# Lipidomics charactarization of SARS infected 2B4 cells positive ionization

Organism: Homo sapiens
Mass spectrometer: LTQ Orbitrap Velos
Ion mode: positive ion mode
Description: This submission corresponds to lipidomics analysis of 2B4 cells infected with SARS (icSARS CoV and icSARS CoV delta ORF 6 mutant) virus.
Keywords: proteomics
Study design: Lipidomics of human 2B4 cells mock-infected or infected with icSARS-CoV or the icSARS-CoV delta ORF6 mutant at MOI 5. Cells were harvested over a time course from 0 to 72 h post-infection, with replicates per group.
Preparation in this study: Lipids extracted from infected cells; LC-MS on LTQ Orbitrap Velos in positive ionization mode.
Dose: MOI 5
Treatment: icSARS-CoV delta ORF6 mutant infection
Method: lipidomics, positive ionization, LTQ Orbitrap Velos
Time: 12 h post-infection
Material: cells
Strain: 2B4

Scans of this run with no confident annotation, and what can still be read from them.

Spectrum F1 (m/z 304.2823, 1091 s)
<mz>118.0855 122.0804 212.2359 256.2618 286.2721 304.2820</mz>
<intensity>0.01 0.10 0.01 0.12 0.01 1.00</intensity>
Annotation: [M+H]+ of C17H37NO3; a weak lead is N,N-bis(2-hydroxyethyl)tridecan-1-amine oxide, CCCCCCCCCCCCC[N+]([O-])(CCO)CCO or something close to it. Likely class: Organonitrogen compounds.
Annotated peaks: m/z 304.2820 C17H38NO3+ precursor; m/z 286.2721 C17H36NO2+ (H2O lost); m/z 256.2618 C16H34NO+ (CH4O2 lost); m/z 212.2359 C14H30N+ (C3H8O3 lost); m/z 122.0804 C4H12NO3+ (C13H26 lost); m/z 118.0855 C5H12NO2+ (C12H26O lost)
Chance of each structure for C17H37NO3 [M+H]+: N,N-bis(2-hydroxyethyl)tridecan-1-amine oxide, CCCCCCCCCCCCC[N+]([O-])(CCO)CCO: 39%; something else: 61%

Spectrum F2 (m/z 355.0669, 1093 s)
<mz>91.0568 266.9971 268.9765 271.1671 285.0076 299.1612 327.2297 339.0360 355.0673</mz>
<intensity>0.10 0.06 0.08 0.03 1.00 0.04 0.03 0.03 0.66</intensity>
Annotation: Likely siloxane background ion.

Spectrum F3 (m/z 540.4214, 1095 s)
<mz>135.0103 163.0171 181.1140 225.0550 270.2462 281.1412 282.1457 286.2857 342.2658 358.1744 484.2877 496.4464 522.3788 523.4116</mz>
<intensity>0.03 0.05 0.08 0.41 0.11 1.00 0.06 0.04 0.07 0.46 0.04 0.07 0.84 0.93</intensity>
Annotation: Best ion formula, uncertain: C31H58NO6+.

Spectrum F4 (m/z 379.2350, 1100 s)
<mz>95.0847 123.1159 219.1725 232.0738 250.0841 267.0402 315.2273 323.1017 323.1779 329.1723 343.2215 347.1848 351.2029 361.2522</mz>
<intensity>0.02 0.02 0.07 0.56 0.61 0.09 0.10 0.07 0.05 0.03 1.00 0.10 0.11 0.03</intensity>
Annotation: Best ion formula, uncertain: C24H31N2O2+.

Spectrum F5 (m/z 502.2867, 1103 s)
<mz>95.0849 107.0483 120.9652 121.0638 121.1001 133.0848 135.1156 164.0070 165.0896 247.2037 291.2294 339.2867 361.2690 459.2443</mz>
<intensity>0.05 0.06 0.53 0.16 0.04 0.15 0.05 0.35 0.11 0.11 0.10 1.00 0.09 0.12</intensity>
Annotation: C23H46NNaO7P+; most likely C23H46NO7P as [M+Na]+. No structure assigned. Likely class: Glycerophospholipids.
Annotated peaks: m/z 459.2443 C21H41NaO7P+ (C2H5N lost); m/z 361.2690 C21H38NaO3+ (C2H8NO4P lost); m/z 339.2867 C21H39O3+ (C2H7NNaO4P lost); m/z 291.2294 C19H31O2+; m/z 247.2037 C17H27O+; m/z 165.0896 C10H13O2+; m/z 164.0070 C2H8NNaO4P+; m/z 135.1156 C10H15+; m/z 133.0848 C6H13O3+; m/z 121.1001 C9H13+; m/z 121.0638 C8H9O+; m/z 107.0483 C7H7O+; m/z 95.0849 C7H11+

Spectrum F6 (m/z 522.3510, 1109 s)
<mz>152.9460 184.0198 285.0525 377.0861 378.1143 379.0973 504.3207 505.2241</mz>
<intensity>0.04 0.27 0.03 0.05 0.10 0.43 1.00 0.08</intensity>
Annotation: The ion is C26H53NO7P+. A better scan would help confirm this.

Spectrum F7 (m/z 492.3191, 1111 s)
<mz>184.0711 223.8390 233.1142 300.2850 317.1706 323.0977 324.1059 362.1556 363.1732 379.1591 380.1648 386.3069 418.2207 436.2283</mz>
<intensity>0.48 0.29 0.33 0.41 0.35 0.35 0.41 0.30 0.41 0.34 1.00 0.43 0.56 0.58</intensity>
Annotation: Best ion formula, uncertain: C28H47NO4P+. Another ion of the same compound would help confirm this.

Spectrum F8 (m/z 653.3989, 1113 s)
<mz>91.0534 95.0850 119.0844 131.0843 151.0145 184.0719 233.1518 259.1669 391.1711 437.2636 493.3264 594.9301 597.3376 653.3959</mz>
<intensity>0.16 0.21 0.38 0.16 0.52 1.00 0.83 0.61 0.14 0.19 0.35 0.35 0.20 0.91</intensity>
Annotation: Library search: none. Candidate ion formulas, none certain: C37H58NaO8+ 0.08. Neutral losses: C4H8 to 597.3376. Low-mass fragments fit 131.0843 C10H11+, 119.0844 C9H11+, 95.0850 C7H11+, 91.0534 C7H7+.

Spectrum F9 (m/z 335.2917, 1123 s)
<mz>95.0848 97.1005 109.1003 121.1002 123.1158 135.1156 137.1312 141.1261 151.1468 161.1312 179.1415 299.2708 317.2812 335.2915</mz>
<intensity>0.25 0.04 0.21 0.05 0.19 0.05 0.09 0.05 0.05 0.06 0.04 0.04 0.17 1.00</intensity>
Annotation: C22H39O2+; most likely C22H38O2 as [M+H]+. No structure assigned. Likely class: Fatty Acyls.
Annotated peaks: m/z 335.2915 C22H39O2+ precursor; m/z 317.2812 C22H37O+ (H2O lost); m/z 299.2708 C22H35+ (2 H2O lost); m/z 179.1415 C12H19O+ (C10H20O lost); m/z 161.1312 C12H17+ (C10H22O2 lost); m/z 151.1468 C11H19+ (C11H20O2 lost); m/z 141.1261 C9H17O+ (C13H22O lost); m/z 137.1312 C10H17+ (C12H22O2 lost); m/z 135.1156 C10H15+; m/z 123.1158 C9H15+; m/z 121.1002 C9H13+; m/z 109.1003 C8H13+; m/z 97.1005 C7H13+; m/z 95.0848 C7H11+

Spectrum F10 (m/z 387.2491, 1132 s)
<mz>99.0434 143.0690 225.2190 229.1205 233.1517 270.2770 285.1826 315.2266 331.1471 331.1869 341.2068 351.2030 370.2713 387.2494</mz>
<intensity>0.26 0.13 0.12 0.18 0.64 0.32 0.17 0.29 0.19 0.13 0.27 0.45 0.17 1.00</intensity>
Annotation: C24H35O4+; most likely C24H34O4 as [M+H]+. No structure assigned.
Annotated peaks: m/z 387.2494 C24H35O4+ precursor; m/z 341.2068 C22H29O3+ (C2H6O lost); m/z 331.1869 C20H27O4+ (C4H8 lost); m/z 285.1826 C19H25O2+ (C5H10O2 lost); m/z 233.1517 C15H21O2+ (C9H14O2 lost); m/z 229.1205 C15H17O2+ (C9H18O2 lost); m/z 225.2190 C15H29O+ (C9H6O3 lost); m/z 143.0690 C7H11O3+; m/z 99.0434 C5H7O2+

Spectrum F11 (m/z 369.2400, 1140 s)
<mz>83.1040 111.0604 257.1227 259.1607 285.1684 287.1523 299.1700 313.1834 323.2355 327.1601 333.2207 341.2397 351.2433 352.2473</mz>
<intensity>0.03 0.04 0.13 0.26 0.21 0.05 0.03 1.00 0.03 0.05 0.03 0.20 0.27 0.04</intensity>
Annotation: The ion is C24H33O3+. A better scan would help confirm this. Much of the strong signal is not assigned to this ion.

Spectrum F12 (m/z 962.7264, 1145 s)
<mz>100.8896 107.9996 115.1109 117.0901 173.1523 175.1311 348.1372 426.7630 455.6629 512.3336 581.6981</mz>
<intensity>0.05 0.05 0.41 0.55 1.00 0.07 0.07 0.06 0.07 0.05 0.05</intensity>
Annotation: Best ion formula, uncertain: C49H104NO16+.
Annotated peaks: m/z 512.3336 C31H46NO5+; m/z 175.1311 C9H19O3+; m/z 173.1523 C10H21O2+; m/z 117.0901 C6H13O2+; m/z 115.1109 C7H15O+
Chance of each structure for C49H100O16 [M+NH4]+: CCCCOCC(C)OCC(C)OCC(C)OCC(C)OCC(C)OCC(C)OCC(C)OCC(C)OCC(C)OCC(C)OCC(C)OCC(C)OCC(C)OCC(C)OCC(C)O (in silico): 13%; something else: 87%

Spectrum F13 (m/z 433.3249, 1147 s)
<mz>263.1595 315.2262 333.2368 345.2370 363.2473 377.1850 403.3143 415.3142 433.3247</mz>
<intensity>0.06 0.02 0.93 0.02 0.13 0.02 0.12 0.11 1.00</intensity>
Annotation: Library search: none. Candidate ion formulas, none certain: C22H45N2O6+ 0.35; C25H46NaO4+ 0.26. Neutral losses: H2O to 415.3142, CH2O to 403.3143.

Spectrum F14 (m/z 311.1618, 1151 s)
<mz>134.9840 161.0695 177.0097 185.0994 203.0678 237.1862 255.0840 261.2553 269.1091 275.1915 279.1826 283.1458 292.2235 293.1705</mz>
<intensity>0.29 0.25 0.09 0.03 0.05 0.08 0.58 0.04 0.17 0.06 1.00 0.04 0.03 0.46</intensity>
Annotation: The ion is C20H23O3+. A better scan would help confirm this. Much of the strong signal is not assigned to this ion.

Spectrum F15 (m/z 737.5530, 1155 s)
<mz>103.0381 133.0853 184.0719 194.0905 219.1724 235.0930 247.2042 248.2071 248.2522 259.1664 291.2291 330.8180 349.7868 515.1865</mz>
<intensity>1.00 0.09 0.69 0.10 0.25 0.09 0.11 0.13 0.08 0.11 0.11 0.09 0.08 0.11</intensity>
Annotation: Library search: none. No confident formula. Low-mass fragments fit 133.0853 C6H13O3+, 103.0381 C4H7O3+.

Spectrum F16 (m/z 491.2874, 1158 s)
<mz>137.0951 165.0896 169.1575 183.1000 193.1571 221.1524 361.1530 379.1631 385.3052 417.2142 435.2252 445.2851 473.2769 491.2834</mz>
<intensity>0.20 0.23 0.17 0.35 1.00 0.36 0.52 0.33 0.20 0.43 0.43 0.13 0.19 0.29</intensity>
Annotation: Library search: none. Candidate ion formulas, none certain: C28H44O5P+ 0.81. The first would be C28H43O5P as [M+H]+. Under C28H44O5P+: main product ions: 473.2769 C28H42O4P+, 445.2851 C27H42O3P+, 435.2252 C24H36O5P+, 417.2142 C24H34O4P+, 385.3052 C26H41O2+, 379.1631 C20H28O5P+, 361.1530 C20H26O4P+, 221.1524 C14H21O2+, 193.1571 C13H21O+, 169.1575 C11H21O+, 165.0896 C10H13O2+, 137.0951 C9H13O+. Neutral losses: H2O to 473.2769, C4H8 to 435.2252.

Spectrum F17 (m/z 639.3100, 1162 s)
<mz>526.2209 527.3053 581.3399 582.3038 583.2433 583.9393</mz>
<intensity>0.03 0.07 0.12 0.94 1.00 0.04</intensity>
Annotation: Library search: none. No confident formula.

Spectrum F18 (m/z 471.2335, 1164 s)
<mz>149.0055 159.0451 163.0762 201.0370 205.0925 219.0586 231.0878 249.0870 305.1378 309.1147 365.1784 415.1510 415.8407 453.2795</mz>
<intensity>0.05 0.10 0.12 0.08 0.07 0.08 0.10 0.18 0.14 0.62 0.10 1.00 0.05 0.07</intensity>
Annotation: The ion is C27H35O7+. A better scan would help confirm this.

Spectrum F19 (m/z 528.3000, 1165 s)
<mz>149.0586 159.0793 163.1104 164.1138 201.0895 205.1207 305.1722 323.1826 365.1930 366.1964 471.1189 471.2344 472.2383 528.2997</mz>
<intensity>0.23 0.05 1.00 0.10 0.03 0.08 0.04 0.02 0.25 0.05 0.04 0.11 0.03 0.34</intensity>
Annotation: Best ion formula, uncertain: C31H43O7+. The selected precursor is its M+1 isotope peak.

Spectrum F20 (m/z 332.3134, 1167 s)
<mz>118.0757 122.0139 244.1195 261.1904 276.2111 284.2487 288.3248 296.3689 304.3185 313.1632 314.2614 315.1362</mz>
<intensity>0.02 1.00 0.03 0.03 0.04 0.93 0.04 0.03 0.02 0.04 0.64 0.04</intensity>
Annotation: The ion is C19H42NO3+. A better scan would help confirm this.

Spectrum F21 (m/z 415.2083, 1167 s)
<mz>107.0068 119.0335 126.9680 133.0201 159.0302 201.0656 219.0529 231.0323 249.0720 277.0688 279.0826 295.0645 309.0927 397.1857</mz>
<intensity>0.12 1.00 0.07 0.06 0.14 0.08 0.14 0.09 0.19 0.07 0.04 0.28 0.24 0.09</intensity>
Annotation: The ion is C24H31O6+. A better scan would help confirm this.

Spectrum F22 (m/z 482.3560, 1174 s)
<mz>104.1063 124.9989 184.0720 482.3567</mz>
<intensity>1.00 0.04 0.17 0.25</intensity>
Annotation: Likely the lipid LPC O-16:0 (C24H52NO6P, [M+H]+).
Annotated peaks: m/z 482.3567 C24H53NO6P+ precursor; m/z 184.0720 C5H15NO4P+; m/z 104.1063 C5H14NO+

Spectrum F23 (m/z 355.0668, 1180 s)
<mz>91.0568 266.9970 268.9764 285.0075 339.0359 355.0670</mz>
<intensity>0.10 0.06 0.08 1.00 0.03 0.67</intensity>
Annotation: Likely siloxane background ion.

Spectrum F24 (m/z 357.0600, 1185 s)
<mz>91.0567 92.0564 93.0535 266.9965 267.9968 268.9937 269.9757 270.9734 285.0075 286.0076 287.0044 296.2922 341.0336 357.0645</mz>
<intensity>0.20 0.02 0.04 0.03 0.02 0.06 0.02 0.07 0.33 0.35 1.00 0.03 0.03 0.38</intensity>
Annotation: Likely inorganic or metal-containing ion. A better scan would help confirm this.

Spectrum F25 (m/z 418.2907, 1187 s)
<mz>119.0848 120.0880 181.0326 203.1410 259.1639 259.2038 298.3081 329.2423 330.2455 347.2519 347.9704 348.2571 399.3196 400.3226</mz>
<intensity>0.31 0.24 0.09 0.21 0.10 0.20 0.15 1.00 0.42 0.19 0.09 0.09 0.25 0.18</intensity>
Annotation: Best ion formula, uncertain: C25H40NO4+. A better scan would help confirm this.

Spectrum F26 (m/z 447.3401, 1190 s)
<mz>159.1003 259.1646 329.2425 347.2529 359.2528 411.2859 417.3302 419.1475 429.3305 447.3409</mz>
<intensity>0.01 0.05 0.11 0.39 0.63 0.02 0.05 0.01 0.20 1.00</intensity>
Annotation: Best ion formula, uncertain: C26H48NaO4+. A better scan would help confirm this.
Annotated peaks: m/z 447.3409 C26H48NaO4+ precursor; m/z 429.3305 C26H46NaO3+ (H2O lost); m/z 417.3302 C25H46NaO3+ (CH2O lost); m/z 359.2528 C21H36NaO3+ (C5H12O lost); m/z 347.2529 C20H36NaO3+ (C6H12O lost); m/z 329.2425 C20H34NaO2+ (C6H14O2 lost); m/z 259.1646 C15H24NaO2+ (C11H24O2 lost)
Chance of each structure for C26H48O4 [M+Na]+: DINCH, CC(C)CCCCCCOC(=O)C1CCCCC1C(=O)OCCCCCCC(C)C: 10%; something else: 90%

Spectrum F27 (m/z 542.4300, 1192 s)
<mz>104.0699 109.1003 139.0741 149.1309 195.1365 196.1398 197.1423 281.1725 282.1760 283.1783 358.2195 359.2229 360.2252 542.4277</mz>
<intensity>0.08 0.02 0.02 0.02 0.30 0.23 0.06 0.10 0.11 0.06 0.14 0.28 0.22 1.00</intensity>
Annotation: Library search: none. No confident formula. Low-mass fragments fit 149.1309 C11H17+, 109.1003 C8H13+, 104.0699 C4H10NO2+.

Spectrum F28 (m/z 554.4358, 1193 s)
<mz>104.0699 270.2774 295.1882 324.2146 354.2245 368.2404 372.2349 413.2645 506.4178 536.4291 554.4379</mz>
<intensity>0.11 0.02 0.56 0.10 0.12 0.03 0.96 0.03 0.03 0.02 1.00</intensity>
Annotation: Best ion formula, uncertain: C32H60NO6+. A better scan would help confirm this.
Annotated peaks: m/z 554.4379 C32H60NO6+ precursor; m/z 372.2349 C19H34NO6+ (C13H26 lost); m/z 354.2245 C19H32NO5+; m/z 324.2146 C18H30NO4+; m/z 295.1882 C17H27O4+; m/z 104.0699 C4H10NO2+

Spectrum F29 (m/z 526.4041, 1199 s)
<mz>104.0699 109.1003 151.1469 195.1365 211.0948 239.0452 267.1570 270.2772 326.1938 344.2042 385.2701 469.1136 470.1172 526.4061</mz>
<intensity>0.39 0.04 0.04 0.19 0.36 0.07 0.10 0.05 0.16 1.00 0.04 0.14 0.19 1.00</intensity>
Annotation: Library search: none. Candidate ion formulas, none certain: C30H56NO6+ 0.85. The first would be C30H55NO6 as [M+H]+. Under C30H56NO6+: peaks explained: 344.2042 C17H30NO6+, 326.1938 C17H28NO5+, 270.2772 C17H36NO+, 267.1570 C15H23O4+, 211.0948 C11H15O4+, 195.1365 C12H19O2+, 104.0699 C4H10NO2+.
